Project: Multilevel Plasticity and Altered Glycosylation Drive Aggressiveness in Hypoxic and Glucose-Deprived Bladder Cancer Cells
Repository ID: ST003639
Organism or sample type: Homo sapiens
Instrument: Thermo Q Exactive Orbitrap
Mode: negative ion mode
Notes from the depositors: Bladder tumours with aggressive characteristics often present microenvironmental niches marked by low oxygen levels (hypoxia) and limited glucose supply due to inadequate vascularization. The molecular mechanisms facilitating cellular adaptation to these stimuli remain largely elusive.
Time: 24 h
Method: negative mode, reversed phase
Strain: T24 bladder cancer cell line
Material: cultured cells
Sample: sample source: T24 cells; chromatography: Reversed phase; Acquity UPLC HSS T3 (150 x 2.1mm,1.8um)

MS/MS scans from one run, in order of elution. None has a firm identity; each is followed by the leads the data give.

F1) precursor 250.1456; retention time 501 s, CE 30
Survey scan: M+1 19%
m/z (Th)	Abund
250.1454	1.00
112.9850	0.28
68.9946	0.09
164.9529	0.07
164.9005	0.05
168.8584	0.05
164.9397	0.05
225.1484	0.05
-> Ion formula probably C14H20NO3-. This scan alone may not settle the call.

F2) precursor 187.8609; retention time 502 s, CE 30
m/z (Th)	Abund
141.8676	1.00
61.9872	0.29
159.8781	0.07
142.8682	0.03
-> Reads as inorganic or metal-containing ion. Estimated probability 0.80.

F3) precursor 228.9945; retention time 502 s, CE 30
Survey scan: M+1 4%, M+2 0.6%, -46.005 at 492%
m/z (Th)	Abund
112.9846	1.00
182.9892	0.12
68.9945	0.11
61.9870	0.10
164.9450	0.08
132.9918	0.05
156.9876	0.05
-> Neutral losses: CH2O2 to 182.9892. Ion formula C4H3F6O4-; adduct and structure open. This scan alone may not settle the call.
